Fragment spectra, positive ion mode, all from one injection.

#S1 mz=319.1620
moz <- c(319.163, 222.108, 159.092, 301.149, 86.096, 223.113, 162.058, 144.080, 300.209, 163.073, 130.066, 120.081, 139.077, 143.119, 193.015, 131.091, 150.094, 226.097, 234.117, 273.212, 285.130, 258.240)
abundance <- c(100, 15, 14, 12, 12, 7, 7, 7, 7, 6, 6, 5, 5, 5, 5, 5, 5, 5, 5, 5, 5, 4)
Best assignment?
Tentative composition C15H24N2NaO4+. Another ion of the same compound would help confirm this. Eluted at 3.0 min.

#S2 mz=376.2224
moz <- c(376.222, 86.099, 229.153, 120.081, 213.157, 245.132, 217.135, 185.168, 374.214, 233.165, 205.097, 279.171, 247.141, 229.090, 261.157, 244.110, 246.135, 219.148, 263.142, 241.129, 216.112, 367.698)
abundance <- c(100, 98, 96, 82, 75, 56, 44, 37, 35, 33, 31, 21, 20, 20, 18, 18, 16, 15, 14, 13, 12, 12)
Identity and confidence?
Tentative composition C20H30N3O4+. Eluted at 3.0 min.

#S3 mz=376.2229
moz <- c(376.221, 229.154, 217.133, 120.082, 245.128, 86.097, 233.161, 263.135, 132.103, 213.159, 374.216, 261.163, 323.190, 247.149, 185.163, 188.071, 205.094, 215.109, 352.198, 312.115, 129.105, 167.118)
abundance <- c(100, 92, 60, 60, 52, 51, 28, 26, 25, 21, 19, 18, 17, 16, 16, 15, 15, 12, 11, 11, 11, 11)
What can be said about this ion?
Small ions: 132.103 C6H14NO2+, 120.082 C8H10N+, 86.097 C5H12N+. Often a marker: 120.082 (phenylalanine immonium), 86.097 (leucine or isoleucine immonium); isomers are possible. Candidate ion formulas, none certain: C20H30N3O4+, score 0.17. Eluted at 3.0 min.

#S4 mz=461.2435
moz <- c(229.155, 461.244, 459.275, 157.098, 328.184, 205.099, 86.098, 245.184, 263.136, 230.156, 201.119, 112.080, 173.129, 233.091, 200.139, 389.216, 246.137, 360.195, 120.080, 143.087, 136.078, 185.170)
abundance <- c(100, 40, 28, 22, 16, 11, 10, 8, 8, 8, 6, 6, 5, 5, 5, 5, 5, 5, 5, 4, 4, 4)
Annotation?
C20H37N4O6S+; most likely C20H36N4O6S as [M+H]+. No structure assigned. Class: Carboxylic acids and derivatives. This scan alone may not settle the call. Estimated probability 0.85. Eluted at 3.0 min.
Peak formulas, by exact mass: 143.087 C11H11+ | 157.098 C7H13N2O2+ | 173.129 C8H17N2O2+ | 200.139 C9H18N3O2+ | 205.099 C11H13N2O2+ | 229.155 C11H21N2O3+ | 263.136 C9H19N4O5+ (C11H18OS lost) | 328.184 C19H26N3S+ (CH11NO6 lost) | 360.195 C16H30N3O4S+ (C4H7NO2 lost) | 461.244 C20H37N4O6S+ (precursor)
Structure candidates for C20H36N4O6S [M+H]+, most likely first: CCC(C)C(NC(=O)C1CCCN1C(=O)C(CCSC)NC(=O)C(N)C(C)O)C(=O)O (in silico), p=10% | CSCCC(NC(=O)C(N)C(C)O)C(=O)N1CCCC1C(=O)NC(CC(C)C)C(=O)O (in silico), p=5% | something else, p=85%

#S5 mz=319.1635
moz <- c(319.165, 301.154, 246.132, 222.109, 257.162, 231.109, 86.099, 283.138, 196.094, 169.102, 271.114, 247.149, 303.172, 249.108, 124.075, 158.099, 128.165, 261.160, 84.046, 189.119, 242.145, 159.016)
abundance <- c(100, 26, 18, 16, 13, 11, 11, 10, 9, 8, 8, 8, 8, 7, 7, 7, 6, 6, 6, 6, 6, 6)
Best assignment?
Tentative composition C17H23N2O4+. This scan alone may not settle the call. Eluted at 3.0 min.

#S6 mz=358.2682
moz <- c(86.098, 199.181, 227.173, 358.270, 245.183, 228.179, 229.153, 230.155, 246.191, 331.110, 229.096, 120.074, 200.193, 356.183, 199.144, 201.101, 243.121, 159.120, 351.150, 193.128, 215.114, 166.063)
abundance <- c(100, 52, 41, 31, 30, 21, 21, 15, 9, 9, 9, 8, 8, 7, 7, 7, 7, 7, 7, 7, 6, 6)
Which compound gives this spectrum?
Ion formula C18H36N3O4+; adduct and structure open. This scan alone may not settle the call. Eluted at 3.0 min.

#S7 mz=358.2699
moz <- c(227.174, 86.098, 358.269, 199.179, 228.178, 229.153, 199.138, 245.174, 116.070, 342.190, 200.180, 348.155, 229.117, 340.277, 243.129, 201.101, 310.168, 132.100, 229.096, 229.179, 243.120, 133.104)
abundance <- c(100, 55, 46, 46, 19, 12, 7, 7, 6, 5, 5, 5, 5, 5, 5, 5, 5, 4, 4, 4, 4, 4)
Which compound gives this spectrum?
Ion formula C18H36N3O4+; adduct and structure open. This scan alone may not settle the call. Eluted at 3.0 min.

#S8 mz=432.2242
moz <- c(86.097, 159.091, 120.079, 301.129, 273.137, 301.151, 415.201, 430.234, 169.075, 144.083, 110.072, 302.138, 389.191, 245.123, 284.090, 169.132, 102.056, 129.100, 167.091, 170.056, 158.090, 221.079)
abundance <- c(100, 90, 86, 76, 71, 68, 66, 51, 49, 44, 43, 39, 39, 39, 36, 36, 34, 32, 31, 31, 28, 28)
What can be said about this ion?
Tentative composition C21H30N5O5+. Estimated probability 0.58. Eluted at 3.1 min.
Peak formulas, by exact mass: 86.097 C5H12N+ | 102.056 C4H8NO2+ | 110.072 C5H8N3+ | 167.091 C6H15O5+ | 170.056 C6H8N3O3+ | 221.079 C10H11N3O3+• | 284.090 C14H12N4O3+• | 301.129 C15H17N4O3+ (C6H13NO2 lost) | 301.151 C12H21N4O5+ (C9H9N lost) | 302.138 C15H18N4O3+• | 415.201 C21H27N4O5+ (NH3 lost)

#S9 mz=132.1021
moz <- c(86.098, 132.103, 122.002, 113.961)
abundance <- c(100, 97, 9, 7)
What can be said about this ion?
Ion formula C6H14NO2+; adduct and structure open. Eluted at 3.1 min.

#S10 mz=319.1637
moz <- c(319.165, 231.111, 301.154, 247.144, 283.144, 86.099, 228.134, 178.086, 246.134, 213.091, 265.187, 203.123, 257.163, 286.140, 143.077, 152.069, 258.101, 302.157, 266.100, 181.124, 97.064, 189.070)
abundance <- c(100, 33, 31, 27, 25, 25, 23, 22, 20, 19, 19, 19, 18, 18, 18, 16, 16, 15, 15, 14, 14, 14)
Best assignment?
Tentative composition C17H23N2O4+. This scan alone may not settle the call. Eluted at 3.1 min.

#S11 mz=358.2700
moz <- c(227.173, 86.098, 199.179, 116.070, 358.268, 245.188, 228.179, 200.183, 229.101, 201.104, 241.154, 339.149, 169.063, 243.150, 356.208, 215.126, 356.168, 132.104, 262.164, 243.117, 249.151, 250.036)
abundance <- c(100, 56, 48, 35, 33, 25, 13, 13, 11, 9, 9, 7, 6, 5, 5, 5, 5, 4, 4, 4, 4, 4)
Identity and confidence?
Ion formula C18H36N3O4+; adduct and structure open. This scan alone may not settle the call. Eluted at 3.1 min.

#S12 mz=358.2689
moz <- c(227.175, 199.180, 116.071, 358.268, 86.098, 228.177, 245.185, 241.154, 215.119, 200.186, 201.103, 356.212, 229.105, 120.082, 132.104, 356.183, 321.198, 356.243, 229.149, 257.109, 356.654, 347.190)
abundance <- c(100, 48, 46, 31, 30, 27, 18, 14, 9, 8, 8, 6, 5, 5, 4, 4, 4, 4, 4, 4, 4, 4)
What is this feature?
Ion formula C18H36N3O4+; adduct and structure open. This scan alone may not settle the call. Estimated probability 0.94. Eluted at 3.1 min.
Peak formulas, by exact mass: 116.071 C5H10NO2+ | 120.082 C8H10N+ | 227.175 C12H23N2O2+ (C6H13NO2 lost) | 241.154 C12H21N2O3+ (C6H15NO lost) | 358.268 C18H36N3O4+ (precursor)
Structure candidates for C18H35N3O4 [M+H]+, most likely first: Leu-leu-leu, CC(C)CC(N)C(=O)NC(CC(C)C)C(=O)NC(CC(C)C)C(=O)O, p=15% | Ile-Ile-Ile, CCC(C)C(N)C(=O)NC(C(=O)NC(C(=O)O)C(C)CC)C(C)CC, p=9% | Leu-Ile-Ile, CCC(C)C(NC(=O)C(NC(=O)C(N)CC(C)C)C(C)CC)C(=O)O, p=5% | Leu-Leu-Ile, CCC(C)C(NC(=O)C(CC(C)C)NC(=O)C(N)CC(C)C)C(=O)O, p=5% | Leu-Ile-Leu, CCC(C)C(NC(=O)C(N)CC(C)C)C(=O)NC(CC(C)C)C(=O)O, p=4% | something else, p=62%

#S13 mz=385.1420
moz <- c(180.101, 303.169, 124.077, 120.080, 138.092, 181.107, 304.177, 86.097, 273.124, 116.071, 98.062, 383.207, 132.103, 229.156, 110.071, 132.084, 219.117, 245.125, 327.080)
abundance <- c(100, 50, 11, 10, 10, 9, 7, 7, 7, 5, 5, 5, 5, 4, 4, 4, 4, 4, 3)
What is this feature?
Small ions: 138.092 C8H12NO+, 116.071 C5H10NO2+, 86.097 C5H12N+. Candidate ion formulas, none certain: C17H25N2O6S+, score 0.09. Eluted at 3.1 min.

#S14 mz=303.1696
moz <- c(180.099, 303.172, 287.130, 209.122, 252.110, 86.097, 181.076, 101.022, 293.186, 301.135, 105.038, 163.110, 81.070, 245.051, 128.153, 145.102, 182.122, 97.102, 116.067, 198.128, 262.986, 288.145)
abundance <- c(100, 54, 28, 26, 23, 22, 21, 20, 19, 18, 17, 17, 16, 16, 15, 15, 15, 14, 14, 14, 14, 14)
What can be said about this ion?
Tentative composition C17H23N2O3+. This scan alone may not settle the call. Some main peaks are unassigned, so the spectrum may be mixed. Eluted at 3.1 min.

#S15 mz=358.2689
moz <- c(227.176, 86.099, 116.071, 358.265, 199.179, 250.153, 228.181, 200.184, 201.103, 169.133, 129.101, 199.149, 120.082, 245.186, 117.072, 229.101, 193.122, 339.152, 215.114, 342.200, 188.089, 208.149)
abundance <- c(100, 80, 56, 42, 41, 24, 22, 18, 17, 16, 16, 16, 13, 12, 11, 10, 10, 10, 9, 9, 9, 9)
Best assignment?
Tentative composition C18H36N3O4+. Eluted at 3.1 min.

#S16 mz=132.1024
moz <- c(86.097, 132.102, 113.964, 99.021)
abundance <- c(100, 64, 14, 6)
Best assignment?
C6H14NO2+; most likely C6H13NO2 as [M+H]+. No structure assigned. Estimated probability 0.83. Eluted at 3.1 min.
Peak formulas, by exact mass: 86.097 C5H12N+ (CH2O2 lost) | 132.102 C6H14NO2+ (precursor)
Structure candidates for C6H13NO2 [M+H]+, most likely first: Isoleucine, CCC(C)C(N)C(=O)O, p=30% | Leucine, CC(C)CC(N)C(=O)O, p=4% | something else, p=66%

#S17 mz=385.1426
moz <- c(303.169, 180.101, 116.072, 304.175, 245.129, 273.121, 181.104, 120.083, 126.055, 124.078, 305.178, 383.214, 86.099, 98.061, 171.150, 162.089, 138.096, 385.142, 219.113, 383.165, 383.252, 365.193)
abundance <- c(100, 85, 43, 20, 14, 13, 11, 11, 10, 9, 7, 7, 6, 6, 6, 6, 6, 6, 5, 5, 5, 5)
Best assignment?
Small ions: 116.072 C5H10NO2+, 98.061 C5H8NO+. Eluted at 3.1 min.

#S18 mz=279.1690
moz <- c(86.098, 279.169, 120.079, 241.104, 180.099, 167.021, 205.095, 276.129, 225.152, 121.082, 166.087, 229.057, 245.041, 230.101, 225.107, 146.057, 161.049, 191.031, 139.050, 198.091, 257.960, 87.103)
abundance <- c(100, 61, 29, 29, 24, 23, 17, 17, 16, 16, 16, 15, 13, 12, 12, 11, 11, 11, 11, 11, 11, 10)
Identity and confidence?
Tentative composition C15H23N2O3+. Some main peaks are unassigned, so the spectrum may be mixed. Eluted at 3.1 min.

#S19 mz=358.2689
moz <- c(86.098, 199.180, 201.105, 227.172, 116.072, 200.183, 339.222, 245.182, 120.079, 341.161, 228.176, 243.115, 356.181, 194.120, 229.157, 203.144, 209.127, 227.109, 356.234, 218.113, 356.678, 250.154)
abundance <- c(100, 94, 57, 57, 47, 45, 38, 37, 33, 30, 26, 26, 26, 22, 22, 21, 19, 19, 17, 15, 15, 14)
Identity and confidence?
Ion formula C18H36N3O4+; adduct and structure open. This scan alone may not settle the call. Some main peaks are unassigned, so the spectrum may be mixed. Eluted at 3.1 min.

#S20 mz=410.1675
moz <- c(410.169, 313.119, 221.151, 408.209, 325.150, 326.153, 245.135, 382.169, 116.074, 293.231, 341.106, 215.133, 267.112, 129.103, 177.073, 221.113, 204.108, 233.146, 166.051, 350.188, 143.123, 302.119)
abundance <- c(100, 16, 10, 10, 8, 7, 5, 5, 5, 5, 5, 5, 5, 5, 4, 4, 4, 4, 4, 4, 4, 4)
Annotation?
Ion formula C20H25N3NaO5+; adduct and structure open. Another ion of the same compound would help confirm this. Eluted at 3.1 min.

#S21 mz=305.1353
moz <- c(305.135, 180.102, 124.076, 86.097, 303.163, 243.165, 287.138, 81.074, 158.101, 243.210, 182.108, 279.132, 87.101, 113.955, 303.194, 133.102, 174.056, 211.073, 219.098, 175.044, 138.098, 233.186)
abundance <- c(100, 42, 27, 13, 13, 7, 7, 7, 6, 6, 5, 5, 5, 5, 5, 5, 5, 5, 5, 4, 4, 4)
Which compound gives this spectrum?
Small ions: 133.102 C10H13+, 124.076 C7H10NO+, 86.097 C5H12N+. Often a marker: 86.097 (leucine or isoleucine immonium); isomers are possible. Eluted at 3.2 min.

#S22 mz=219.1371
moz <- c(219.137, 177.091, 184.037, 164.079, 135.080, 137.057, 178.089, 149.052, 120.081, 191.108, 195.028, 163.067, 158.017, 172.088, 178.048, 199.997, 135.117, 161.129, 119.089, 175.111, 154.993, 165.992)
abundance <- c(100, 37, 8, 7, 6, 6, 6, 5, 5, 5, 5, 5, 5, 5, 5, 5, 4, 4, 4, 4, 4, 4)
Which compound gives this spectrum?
Mass differences fit C3H6 to 177.091. Small ions: 135.117 C10H15+. Candidate ion formulas, none certain: C14H19O2+, score 0.41. Eluted at 3.2 min.

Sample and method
Species: Mus musculus
Mass spectrometer: maXis
Preparation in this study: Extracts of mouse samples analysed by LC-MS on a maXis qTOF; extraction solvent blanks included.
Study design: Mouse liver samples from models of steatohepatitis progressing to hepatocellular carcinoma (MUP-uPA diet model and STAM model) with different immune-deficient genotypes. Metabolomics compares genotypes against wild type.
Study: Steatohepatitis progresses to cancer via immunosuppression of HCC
Keywords: HCC, NAFLD, NASH
